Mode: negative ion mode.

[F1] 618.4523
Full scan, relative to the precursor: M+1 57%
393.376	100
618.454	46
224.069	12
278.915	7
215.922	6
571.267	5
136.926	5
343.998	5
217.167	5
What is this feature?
Tentative composition C33H65NO7P-. Another ion of the same compound would help confirm this. Estimated probability 0.73. Retention time: 7.6 min. Energy setting: 25.
Assigned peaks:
618.454 C33H65NO7P- precursor
393.376 C26H49O2-
224.069 C7H15NO5P-

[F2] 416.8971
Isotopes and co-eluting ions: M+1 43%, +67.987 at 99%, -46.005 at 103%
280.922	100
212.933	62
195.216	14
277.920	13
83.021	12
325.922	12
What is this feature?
Likely inorganic or metal-containing ion. Estimated probability 0.65. Retention time: 7.1 min. Energy setting: 25.

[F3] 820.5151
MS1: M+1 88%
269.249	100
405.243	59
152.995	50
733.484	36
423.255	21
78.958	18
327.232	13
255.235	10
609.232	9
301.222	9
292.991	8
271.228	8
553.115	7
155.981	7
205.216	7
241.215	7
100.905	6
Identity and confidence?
Tentative composition C43H76NNaO10P-. Another ion of the same compound would help confirm this. Estimated probability 0.50. Retention time: 8.6 min. Energy setting: 25.
Assigned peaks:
733.484 C42H70O8P- (CH6NNaO2 lost)
423.255 C27H35O4-
271.228 C16H31O3-
269.249 C17H33O2-

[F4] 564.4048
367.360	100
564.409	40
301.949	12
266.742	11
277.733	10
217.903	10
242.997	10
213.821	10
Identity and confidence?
Probably LPE 24:0, C29H60NO7P, as [M-H]-. A better scan would help confirm this. Estimated probability 0.76. Retention time: 7.9 min. Energy setting: 25.
Assigned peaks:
564.409 C29H59NO7P- precursor
367.360 C24H47O2-

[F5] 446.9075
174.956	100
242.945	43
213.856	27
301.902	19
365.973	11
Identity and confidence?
Likely inorganic or metal-containing ion. Estimated probability 0.65. Retention time: 7.9 min. Energy setting: 25.

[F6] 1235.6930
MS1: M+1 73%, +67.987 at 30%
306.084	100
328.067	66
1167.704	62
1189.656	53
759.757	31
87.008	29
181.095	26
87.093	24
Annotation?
Tentative composition C58H104N2NaO24-. Another ion of the same compound would help confirm this. Retention time: 7.7 min. Energy setting: 25.

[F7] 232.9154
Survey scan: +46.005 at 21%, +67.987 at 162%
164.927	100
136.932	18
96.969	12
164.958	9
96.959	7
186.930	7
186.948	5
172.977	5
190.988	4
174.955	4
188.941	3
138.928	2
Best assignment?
Likely inorganic or metal-containing ion. Estimated probability 0.80. Retention time: 7.3 min. Energy setting: 25.

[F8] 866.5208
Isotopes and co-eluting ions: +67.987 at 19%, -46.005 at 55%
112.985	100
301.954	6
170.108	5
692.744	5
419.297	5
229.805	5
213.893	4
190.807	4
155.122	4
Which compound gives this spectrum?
Tentative composition C44H78NNaO12P-. Another ion of the same compound would help confirm this. Estimated probability 0.77. Retention time: 8.2 min. Energy setting: 25.
Assigned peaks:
419.297 C29H39O2-
301.954 C3H6NNaO12P-
112.985 C2H2NaO4-

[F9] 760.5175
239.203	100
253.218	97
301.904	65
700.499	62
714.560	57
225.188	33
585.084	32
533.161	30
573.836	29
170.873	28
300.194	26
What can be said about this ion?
Tentative composition C40H75NO10P-. Retention time: 7.7 min. Energy setting: 25.

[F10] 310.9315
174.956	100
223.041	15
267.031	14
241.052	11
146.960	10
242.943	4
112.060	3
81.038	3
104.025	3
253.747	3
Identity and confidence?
Likely inorganic or metal-containing ion. Estimated probability 0.80. Retention time: 8.4 min. Energy setting: 25.

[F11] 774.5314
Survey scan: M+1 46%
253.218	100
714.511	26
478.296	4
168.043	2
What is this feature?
Probably PC 32:2, C40H76NO8P, as [M+HCOO]-. Estimated probability 0.72. Retention time: 8.3 min. Energy setting: 25.
Assigned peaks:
714.511 C39H73NO8P- (C2H4O2 lost)
253.218 C16H29O2-

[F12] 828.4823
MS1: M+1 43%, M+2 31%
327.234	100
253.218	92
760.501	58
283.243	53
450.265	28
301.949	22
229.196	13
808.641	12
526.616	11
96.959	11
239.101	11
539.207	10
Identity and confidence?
Tentatively the lipid PE 38:7 (C43H72NO8P, [M-H+HCOONa]-). Another ion of the same compound would help confirm this. Estimated probability 0.54. Retention time: 8.3 min. Energy setting: 25.
Assigned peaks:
539.207 C26H36O10P-
327.234 C22H31O2-
253.218 C16H29O2-

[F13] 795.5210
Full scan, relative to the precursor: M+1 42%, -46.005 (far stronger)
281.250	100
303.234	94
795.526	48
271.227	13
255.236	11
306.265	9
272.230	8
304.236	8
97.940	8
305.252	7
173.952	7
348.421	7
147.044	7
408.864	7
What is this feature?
Tentative composition C44H76O10P-. Likely class: Glycerophospholipids. A better scan would help confirm this. Estimated probability 0.88. Retention time: 8.1 min. Energy setting: 25.
Assigned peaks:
795.526 C44H76O10P- precursor
303.234 C20H31O2-
281.250 C18H33O2-

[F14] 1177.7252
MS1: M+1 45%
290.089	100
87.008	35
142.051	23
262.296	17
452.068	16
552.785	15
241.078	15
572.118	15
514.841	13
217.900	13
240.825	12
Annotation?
Ion C59H105N2O21-, likely [M-H]- of C59H106N2O21; structure open. Estimated probability 0.72. Retention time: 8.0 min. Energy setting: 25.
Ranked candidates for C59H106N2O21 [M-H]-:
29% GM3 d18:1/18:1, CCCCCCC=CCCCCCCCCCC(=O)NC(COC1OC(CO)C(OC2OC(CO)C(O)C(OC3(C(=O)O)CC(O)C(NC(C)=O)C(C(O)C(O)CO)O3)C2O)C(O)C1O)C(O)C=CCCCCCCCCCCCCC
5% GM3 d18:0/18:2, CCCCCC=CCC=CCCCCCCCC(=O)NC(COC1OC(CO)C(OC2OC(CO)C(O)C(OC3(C(=O)O)CC(O)C(NC(C)=O)C(C(O)C(O)CO)O3)C2O)C(O)C1O)C(O)CCCCCCCCCCCCCCC
5% GM3 d20:1/16:1, CCCCCCC=CCCCCCCCC(=O)NC(COC1OC(CO)C(OC2OC(CO)C(O)C(OC3(C(=O)O)CC(O)C(NC(C)=O)C(C(O)C(O)CO)O3)C2O)C(O)C1O)C(O)C=CCCCCCCCCCCCCCCC
4% GM3 d20:0/16:2, CCCC=CCC=CCCCCCCCC(=O)NC(COC1OC(CO)C(OC2OC(CO)C(O)C(OC3(C(=O)O)CC(O)C(NC(C)=O)C(C(O)C(O)CO)O3)C2O)C(O)C1O)C(O)CCCCCCCCCCCCCCCCC
57% something else
Assigned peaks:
452.068 C15H18NO15-
290.089 C11H16NO8-
241.078 C17H9N2-
142.051 C6H8NO3-

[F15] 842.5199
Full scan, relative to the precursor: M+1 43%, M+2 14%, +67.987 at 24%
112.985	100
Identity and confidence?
Ion formula C42H78NNaO12P-; adduct and structure open. Another ion of the same compound would help confirm this. Retention time: 8.4 min. Energy setting: 25.

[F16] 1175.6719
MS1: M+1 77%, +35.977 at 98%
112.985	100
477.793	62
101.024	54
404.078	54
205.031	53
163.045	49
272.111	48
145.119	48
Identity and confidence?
Tentative composition C56H98F3N2O20-. Another ion of the same compound would help confirm this. Estimated probability 0.84. Retention time: 7.8 min. Energy setting: 25.
Assigned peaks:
404.078 C22H14NO7-
101.024 C4H5O3-

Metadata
Organism or sample type: Homo sapiens
MS platform: ABI Sciex 6600 TripleTOF
Material: Cultured cells
Strain: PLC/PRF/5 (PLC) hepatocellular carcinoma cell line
Genotype: circLARP2 knockout
Sample: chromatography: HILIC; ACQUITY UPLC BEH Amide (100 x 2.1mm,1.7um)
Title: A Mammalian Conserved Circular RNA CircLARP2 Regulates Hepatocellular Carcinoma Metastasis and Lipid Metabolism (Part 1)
